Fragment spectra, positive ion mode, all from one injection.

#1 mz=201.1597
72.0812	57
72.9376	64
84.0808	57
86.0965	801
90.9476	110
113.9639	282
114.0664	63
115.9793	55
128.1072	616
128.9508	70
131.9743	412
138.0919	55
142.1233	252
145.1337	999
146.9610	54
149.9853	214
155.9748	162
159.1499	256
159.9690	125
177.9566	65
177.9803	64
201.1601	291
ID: Tentatively CCC(=O)NCCCCCNC(C)=O or a related isomer (C10H20N2O2, [M+H]+). This structure is predicted, not taken from a compound database. Class: Carboxylic acids and derivatives. RT = 1.2 min.
Ranked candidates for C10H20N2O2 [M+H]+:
  CCC(=O)NCCCCCNC(C)=O (in silico), p=0.89
  not listed, p=0.11
Peak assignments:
  72.0812 = C4H10N+
  84.0808 = C5H10N+
  86.0965 = C5H12N+
  128.1072 = C7H14NO+ loss of C3H7NO
  138.0919 = C8H12NO+ loss of C2H9NO
  142.1233 = C8H16NO+ loss of C2H5NO
  145.1337 = C7H17N2O+ loss of C3H4O
  159.1499 = C8H19N2O+ loss of C2H2O
  201.1601 = C10H21N2O2+ precursor

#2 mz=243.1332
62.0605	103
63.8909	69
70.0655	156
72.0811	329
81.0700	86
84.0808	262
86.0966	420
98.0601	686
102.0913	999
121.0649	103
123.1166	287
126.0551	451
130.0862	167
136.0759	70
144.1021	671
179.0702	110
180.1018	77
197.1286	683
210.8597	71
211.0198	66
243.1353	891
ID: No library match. Tentative formulas, best first: C11H19N2O4+, score 0.87. The first would be C11H18N2O4 as [M+H]+. Assuming C11H19N2O4+: assigned ions: 197.1286 C10H17N2O2+, 180.1018 C10H14NO2+, 179.0702 C10H11O3+, 144.1021 C7H14NO2+, 136.0759 C8H10NO+, 130.0862 C6H12NO2+, 126.0551 C6H8NO2+, 123.1166 C9H15+, 121.0649 C8H9O+, 102.0913 C5H12NO+, 98.0601 C5H8NO+, 86.0966 C5H12N+, 84.0808 C5H10N+, 81.0700 C6H9+, 72.0811 C4H10N+, 70.0655 C4H8N+, 62.0605 C2H8NO+. Neutral losses: CH2O2 to 197.1286. RT = 1.3 min

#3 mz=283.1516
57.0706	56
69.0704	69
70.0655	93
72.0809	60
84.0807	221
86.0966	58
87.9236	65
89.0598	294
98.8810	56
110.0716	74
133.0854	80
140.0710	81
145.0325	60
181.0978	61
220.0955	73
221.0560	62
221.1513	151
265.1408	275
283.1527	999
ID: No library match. No formula scored well. Neutral losses: H2O to 265.1408. Low-mass fragments fit 89.0598 C4H9O2+, 86.0966 C5H12N+, 84.0807 C5H10N+, 72.0809 C4H10N+, 70.0655 C4H8N+, 69.0704 C5H9+, 57.0706 C4H9+. Often a marker: 89.0598 (polyethylene glycol unit), 86.0966 (leucine or isoleucine immonium), 84.0807 (lysine or pipecolate immonium); isomers are possible. RT = 2.0 min

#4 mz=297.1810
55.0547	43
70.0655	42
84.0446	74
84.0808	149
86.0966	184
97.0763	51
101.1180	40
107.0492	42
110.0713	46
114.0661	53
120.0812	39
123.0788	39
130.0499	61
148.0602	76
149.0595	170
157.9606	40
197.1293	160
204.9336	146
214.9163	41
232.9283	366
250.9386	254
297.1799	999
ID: Tentative composition C15H25N2O4+. The call may need more than this one scan. RT = 2.0 min.
Peak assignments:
  55.0547 = C4H7+
  70.0655 = C4H8N+
  84.0446 = C4H6NO+
  84.0808 = C5H10N+
  86.0966 = C5H12N+
  97.0763 = C5H9N2+
  107.0492 = C7H7O+
  120.0812 = C8H10N+
  130.0499 = C5H8NO3+
  148.0602 = C5H10NO4+
  149.0595 = C9H9O2+
  197.1293 = C10H17N2O2+
  297.1799 = C15H25N2O4+ precursor

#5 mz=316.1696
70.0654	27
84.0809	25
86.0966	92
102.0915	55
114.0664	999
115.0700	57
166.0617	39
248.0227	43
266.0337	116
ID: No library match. No formula scored well. Low-mass fragments fit 102.0915 C5H12NO+, 86.0966 C5H12N+. RT = 2.2 min

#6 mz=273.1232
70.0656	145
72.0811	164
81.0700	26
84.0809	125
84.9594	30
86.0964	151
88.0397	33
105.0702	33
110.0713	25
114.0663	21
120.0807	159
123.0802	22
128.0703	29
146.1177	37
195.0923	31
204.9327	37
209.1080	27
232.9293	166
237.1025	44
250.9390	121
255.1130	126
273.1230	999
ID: Tentative composition C15H17N2O3+. This ion alone may not settle the call. RT = 2.3 min.
Peak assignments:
  70.0656 = C4H8N+
  72.0811 = C4H10N+
  81.0700 = C6H9+
  84.0809 = C5H10N+
  86.0964 = C5H12N+
  88.0397 = C3H6NO2+
  105.0702 = C8H9+
  120.0807 = C8H10N+
  123.0802 = C8H11O+
  128.0703 = C6H10NO2+
  195.0923 = C13H11N2+ loss of C2H6O3
  209.1080 = C14H13N2+ loss of CH2O2 + H2O
  237.1025 = C15H13N2O+ loss of 2 H2O
  255.1130 = C15H15N2O2+ loss of H2O
  273.1230 = C15H17N2O3+ precursor

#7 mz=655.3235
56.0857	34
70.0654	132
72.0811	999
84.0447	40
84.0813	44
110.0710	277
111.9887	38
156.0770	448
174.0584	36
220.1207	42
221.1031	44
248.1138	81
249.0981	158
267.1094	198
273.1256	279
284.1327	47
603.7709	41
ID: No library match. No formula scored well. Low-mass fragments fit 110.0710 C5H8N3+, 72.0811 C4H10N+, 70.0654 C4H8N+. Often a marker: 110.0710 (histidine immonium); isomers are possible. RT = 2.4 min

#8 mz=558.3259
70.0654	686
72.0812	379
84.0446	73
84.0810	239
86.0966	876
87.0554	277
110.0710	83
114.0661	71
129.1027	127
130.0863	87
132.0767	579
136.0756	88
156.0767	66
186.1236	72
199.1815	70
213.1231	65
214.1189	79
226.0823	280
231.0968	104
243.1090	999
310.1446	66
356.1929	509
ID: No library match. No formula scored well. Low-mass fragments fit 156.0767 C6H10N3O2+, 130.0863 C6H12NO2+, 129.1027 C6H13N2O+, 114.0661 C4H8N3O+, 110.0710 C5H8N3+, 87.0554 C3H7N2O+, 86.0966 C5H12N+, 84.0810 C5H10N+, 84.0446 C4H6NO+, 72.0812 C4H10N+, 70.0654 C4H8N+. Often a marker: 86.0966 (leucine or isoleucine immonium), 84.0810 (lysine or pipecolate immonium), 70.0654 (proline immonium); isomers are possible. RT = 2.4 min
